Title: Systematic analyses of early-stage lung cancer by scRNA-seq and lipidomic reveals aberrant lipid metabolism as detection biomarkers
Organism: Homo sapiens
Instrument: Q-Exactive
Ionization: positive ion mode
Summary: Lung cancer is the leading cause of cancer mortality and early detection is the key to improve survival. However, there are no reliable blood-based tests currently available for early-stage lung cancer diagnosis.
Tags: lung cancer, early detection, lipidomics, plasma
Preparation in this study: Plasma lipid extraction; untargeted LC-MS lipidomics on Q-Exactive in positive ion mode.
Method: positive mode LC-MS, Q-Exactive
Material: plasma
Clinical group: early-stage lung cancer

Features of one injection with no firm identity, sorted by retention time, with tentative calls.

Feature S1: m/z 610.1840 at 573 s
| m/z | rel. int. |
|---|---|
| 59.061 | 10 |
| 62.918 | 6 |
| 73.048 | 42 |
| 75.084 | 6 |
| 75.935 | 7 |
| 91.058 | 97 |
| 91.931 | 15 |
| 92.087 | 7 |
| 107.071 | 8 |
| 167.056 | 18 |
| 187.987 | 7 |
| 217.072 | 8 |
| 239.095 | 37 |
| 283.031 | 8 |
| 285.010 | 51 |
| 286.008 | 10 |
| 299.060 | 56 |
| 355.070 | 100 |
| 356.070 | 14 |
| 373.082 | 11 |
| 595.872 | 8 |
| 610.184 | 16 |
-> Reads as siloxane background ion.

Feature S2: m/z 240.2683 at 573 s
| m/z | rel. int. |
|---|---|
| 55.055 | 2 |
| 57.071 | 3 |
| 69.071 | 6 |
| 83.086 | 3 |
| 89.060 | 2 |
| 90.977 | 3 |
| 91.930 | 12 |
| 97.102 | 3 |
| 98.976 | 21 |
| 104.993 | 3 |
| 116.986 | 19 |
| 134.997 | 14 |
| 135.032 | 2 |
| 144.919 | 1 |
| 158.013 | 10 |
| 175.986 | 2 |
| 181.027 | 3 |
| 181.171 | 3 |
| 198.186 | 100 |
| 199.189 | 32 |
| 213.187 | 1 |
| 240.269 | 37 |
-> The ion is C16H34N+. This scan alone may not settle the call. Some main peaks are unassigned, so the spectrum may be mixed.

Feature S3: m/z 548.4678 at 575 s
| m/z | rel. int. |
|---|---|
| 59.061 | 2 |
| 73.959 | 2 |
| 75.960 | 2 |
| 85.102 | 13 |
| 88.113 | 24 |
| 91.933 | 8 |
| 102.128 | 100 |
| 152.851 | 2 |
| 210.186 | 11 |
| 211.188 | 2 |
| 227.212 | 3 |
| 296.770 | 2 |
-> Fragments with one fitting formula: 102.128 C6H16N+, 88.113 C5H14N+, 85.102 C6H13+.

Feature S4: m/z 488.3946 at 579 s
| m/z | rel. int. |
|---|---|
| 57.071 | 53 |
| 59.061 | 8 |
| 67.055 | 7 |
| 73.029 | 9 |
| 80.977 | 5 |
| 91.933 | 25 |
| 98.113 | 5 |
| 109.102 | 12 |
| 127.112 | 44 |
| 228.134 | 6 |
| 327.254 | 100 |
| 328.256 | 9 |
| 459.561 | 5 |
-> Ion formula probably C27H54NO6+.
Peak formulas, by exact mass: m/z 57.071 C4H9+; m/z 67.055 C5H7+; m/z 73.029 C3H5O2+; m/z 109.102 C8H13+; m/z 127.112 C8H15O+; m/z 327.254 C19H35O4+ (C8H19NO2 lost)

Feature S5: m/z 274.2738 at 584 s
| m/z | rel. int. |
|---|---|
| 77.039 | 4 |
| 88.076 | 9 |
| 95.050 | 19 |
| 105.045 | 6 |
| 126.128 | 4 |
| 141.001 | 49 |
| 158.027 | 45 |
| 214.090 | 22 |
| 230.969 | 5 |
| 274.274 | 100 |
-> The ion is C16H36NO2+.

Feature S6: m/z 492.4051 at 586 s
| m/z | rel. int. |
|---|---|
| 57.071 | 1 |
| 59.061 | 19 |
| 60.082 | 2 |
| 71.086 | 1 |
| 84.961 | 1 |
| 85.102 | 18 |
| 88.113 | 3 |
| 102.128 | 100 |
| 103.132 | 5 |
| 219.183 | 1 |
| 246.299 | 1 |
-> Ion formula probably C30H54NO4+.
Peak formulas, by exact mass: m/z 85.102 C6H13+

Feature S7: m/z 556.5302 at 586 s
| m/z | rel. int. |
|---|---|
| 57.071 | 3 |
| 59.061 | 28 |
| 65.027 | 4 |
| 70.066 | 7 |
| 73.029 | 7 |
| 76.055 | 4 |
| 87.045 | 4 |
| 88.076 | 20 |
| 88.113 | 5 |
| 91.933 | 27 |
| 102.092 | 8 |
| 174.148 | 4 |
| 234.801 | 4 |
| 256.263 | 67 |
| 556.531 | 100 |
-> Ion formula probably C34H70NO4+. Class: Fatty Acyls.
Peak formulas, by exact mass: m/z 57.071 C4H9+; m/z 73.029 C3H5O2+; m/z 87.045 C4H7O2+; m/z 256.263 C16H34NO+; m/z 556.531 C34H70NO4+ (precursor)

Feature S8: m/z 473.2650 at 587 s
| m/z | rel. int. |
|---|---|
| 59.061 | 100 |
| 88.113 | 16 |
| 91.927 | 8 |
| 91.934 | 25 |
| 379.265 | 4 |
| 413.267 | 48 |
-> Ranked ion formulas (unconfirmed): C26H37N2O6+, score 0.15. Fragments with one fitting formula: 88.113 C5H14N+, 59.061 C2H7N2+.

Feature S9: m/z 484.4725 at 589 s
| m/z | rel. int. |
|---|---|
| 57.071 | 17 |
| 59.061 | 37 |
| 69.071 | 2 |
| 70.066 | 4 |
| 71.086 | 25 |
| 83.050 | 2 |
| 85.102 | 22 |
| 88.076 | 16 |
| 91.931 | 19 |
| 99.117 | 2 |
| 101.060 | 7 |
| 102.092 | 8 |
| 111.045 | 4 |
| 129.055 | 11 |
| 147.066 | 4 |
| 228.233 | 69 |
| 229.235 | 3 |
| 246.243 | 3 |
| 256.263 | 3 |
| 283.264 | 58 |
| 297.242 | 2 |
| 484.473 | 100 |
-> Ion formula probably C30H62NO3+.
Peak formulas, by exact mass: m/z 57.071 C4H9+; m/z 71.086 C5H11+; m/z 85.102 C6H13+; m/z 101.060 C5H9O2+; m/z 111.045 C6H7O2+; m/z 129.055 C6H9O3+; m/z 228.233 C14H30NO+; m/z 246.243 C14H32NO2+; m/z 256.263 C16H34NO+; m/z 283.264 C18H35O2+; m/z 484.473 C30H62NO3+ (precursor)

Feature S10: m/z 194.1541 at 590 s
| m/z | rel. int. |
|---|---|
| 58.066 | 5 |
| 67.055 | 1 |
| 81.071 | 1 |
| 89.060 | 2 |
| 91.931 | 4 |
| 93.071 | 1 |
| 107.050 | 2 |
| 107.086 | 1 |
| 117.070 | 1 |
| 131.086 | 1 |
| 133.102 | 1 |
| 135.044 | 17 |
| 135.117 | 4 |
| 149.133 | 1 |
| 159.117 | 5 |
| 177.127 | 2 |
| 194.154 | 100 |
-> Likely formula C12H19NO ([M+H]+, ion C12H20NO+).

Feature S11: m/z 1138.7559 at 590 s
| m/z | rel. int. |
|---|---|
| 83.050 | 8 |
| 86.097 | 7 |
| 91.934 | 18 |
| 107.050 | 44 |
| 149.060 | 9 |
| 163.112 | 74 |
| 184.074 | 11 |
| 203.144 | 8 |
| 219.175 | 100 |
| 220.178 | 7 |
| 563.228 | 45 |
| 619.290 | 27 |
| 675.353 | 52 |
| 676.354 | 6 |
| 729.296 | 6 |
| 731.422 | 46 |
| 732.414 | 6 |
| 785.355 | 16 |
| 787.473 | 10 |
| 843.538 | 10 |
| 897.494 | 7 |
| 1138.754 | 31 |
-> Ion formula probably C69H104NO12+.
Structure candidates for C69H100O12 [M+NH4]+, most likely first: CC(C)(C)c1cc(CCC(=O)OCC(COC(=O)CCc2cc(C(C)(C)C)c(O)c(C(C)(C)C)c2)(COC(=O)CCc2cc(C(C)(C)C)c(O)c(C(C)(C)C)c2)COC(=O)CCc2cc(C(C)(C)C)c(O)c(C(C)(C)C)c2)ccc1O, p=23%; CC(C)(C)c1cc(CCC(=O)OC(OC(=O)CCc2cc(C(C)(C)C)c(O)c(C(C)(C)C)c2)(OC(=O)CCc2cc(C(C)(C)C)c(O)c(C(C)(C)C)c2)OC(=O)CCc2cc(C(C)(C)C)c(O)c(C(C)(C)C)c2)cc(C(C)(C)C)c1O, p=8%; none of these, p=69%
Peak formulas, by exact mass: m/z 83.050 C5H7O+; m/z 107.050 C7H7O+; m/z 149.060 C9H9O2+; m/z 163.112 C11H15O+; m/z 184.074 C9H12O4+•; m/z 203.144 C14H19O+; m/z 219.175 C15H23O+; m/z 675.353 C40H51O9+; m/z 729.296 C41H45O12+; m/z 731.422 C44H59O9+; m/z 732.414 C43H58NO9+; m/z 785.355 C45H53O12+; m/z 787.473 C47H65NO9+•; m/z 843.538 C52H75O9+; m/z 1138.754 C69H104NO12+ (precursor)

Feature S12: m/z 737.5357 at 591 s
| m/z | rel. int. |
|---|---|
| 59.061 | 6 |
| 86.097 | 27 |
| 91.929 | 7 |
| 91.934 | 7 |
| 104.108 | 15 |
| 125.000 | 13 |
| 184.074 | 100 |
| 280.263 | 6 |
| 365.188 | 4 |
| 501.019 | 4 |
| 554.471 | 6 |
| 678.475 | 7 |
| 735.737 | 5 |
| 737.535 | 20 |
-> Fragments with one fitting formula: 104.108 C5H14NO+, 86.097 C5H12N+, 59.061 C2H7N2+. Often a marker: 104.108 (choline); isomers are possible.

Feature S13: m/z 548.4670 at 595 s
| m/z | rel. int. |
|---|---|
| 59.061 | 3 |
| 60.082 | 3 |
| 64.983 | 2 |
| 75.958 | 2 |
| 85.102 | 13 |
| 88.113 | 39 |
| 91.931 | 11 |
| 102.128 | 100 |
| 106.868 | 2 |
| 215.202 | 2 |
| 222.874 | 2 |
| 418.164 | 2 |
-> Ranked ion formulas (unconfirmed): C34H62NO4+, score 0.79. Fragments with one fitting formula: 102.128 C6H16N+, 88.113 C5H14N+, 85.102 C6H13+.

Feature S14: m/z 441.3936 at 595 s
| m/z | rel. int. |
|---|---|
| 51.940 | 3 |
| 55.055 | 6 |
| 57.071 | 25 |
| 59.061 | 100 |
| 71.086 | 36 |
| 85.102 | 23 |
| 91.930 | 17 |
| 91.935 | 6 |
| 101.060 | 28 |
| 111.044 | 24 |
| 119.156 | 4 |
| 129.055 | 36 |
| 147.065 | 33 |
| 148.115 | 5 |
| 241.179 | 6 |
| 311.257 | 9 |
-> Likely formula C27H52O4 ([M+H]+, ion C27H53O4+).
Structure candidates for C27H52O4 [M+H]+, most likely first: CCCCCCCCCCCCCOC(=O)CCCCC(=O)OCCCCCCCC (in silico), p=14%; none of these, p=86%
Peak formulas, by exact mass: m/z 55.055 C4H7+; m/z 57.071 C4H9+; m/z 71.086 C5H11+; m/z 85.102 C6H13+; m/z 101.060 C5H9O2+; m/z 111.044 C6H7O2+; m/z 129.055 C6H9O3+; m/z 147.065 C6H11O4+; m/z 241.179 C14H25O3+; m/z 311.257 C19H35O3+ (C8H18O lost)

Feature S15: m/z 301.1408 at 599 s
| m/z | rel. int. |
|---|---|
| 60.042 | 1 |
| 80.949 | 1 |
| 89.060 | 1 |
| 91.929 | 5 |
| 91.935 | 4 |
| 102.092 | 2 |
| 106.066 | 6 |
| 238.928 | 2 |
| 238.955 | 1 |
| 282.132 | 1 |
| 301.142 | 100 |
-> Fragments with one fitting formula: 106.066 C7H8N+, 89.060 C4H9O2+. Often a marker: 89.060 (polyethylene glycol unit); isomers are possible.

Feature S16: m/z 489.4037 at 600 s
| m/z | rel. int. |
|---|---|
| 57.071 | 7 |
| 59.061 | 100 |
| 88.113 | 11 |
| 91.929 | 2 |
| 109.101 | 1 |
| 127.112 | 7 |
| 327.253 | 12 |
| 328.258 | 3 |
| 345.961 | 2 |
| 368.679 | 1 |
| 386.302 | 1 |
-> Fragments with one fitting formula: 88.113 C5H14N+, 59.061 C2H7N2+, 57.071 C4H9+.

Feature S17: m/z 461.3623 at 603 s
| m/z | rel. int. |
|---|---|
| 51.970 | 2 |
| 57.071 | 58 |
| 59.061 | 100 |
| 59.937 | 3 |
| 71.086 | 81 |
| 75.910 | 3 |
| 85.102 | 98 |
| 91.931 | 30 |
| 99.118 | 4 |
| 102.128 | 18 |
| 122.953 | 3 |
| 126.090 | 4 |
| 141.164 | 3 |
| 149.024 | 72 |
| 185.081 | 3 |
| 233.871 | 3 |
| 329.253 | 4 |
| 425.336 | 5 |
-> The ion is C29H49O4+. Class: Benzene and substituted derivatives.
Peak formulas, by exact mass: m/z 57.071 C4H9+; m/z 71.086 C5H11+; m/z 85.102 C6H13+; m/z 99.118 C7H15+; m/z 149.024 C8H5O3+

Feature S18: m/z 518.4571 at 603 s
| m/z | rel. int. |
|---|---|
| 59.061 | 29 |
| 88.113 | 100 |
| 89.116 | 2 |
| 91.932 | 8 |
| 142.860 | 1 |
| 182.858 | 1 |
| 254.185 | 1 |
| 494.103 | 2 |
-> Fragments with one fitting formula: 88.113 C5H14N+, 59.061 C2H7N2+.

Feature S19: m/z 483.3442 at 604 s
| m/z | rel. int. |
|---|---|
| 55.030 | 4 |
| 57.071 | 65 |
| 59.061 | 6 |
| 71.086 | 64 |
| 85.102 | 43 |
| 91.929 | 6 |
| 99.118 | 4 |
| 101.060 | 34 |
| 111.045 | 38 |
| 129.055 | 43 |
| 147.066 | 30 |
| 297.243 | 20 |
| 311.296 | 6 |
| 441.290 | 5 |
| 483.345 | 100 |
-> [M+Na]+ of C29H48O4; a weak lead is 2-O-(8-methylnonyl) 1-O-undecyl benzene-1,2-dicarboxylate, CCCCCCCCCCCOC(=O)c1ccccc1C(=O)OCCCCCCCC(C)C or something close to it. This ion alone may not settle the call.
Peak formulas, by exact mass: m/z 57.071 C4H9+; m/z 71.086 C5H11+; m/z 85.102 C6H13+; m/z 99.118 C7H15+; m/z 101.060 C5H9O2+; m/z 111.045 C6H7O2+; m/z 129.055 C6H9O3+; m/z 147.066 C6H11O4+; m/z 311.296 C20H39O2+ (C9H9NaO2 lost); m/z 483.345 C29H48NaO4+ (precursor)

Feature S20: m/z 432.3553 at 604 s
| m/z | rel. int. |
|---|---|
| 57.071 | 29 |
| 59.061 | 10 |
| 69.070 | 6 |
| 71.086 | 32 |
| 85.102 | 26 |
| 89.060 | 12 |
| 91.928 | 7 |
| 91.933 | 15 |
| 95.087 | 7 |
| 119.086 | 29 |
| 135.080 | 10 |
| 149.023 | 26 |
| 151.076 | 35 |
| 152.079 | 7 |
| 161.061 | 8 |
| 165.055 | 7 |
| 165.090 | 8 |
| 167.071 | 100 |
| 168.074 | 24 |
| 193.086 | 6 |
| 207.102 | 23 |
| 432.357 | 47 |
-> Ion formula probably C28H47O3+. What was isolated is the M+1 isotope of that ion.

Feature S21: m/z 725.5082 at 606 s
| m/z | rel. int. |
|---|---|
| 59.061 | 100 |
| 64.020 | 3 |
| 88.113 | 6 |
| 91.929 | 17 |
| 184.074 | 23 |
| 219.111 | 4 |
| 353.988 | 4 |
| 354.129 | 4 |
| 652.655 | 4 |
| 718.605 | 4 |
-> Fragments with one fitting formula: 88.113 C5H14N+, 59.061 C2H7N2+.

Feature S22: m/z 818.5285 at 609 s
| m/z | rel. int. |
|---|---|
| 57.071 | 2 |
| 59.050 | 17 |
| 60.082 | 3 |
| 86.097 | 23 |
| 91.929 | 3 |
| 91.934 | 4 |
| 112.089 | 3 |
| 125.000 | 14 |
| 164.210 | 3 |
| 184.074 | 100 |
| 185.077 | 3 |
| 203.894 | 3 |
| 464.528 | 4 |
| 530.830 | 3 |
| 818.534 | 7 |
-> Likely the lipid PC 38:8;O (C46H76NO9P, [M+H]+). This scan alone may not settle the call.
Peak formulas, by exact mass: m/z 59.050 C3H7O+; m/z 86.097 C5H12N+; m/z 125.000 C2H6O4P+; m/z 184.074 C5H15NO4P+; m/z 818.534 C46H77NO9P+ (precursor)
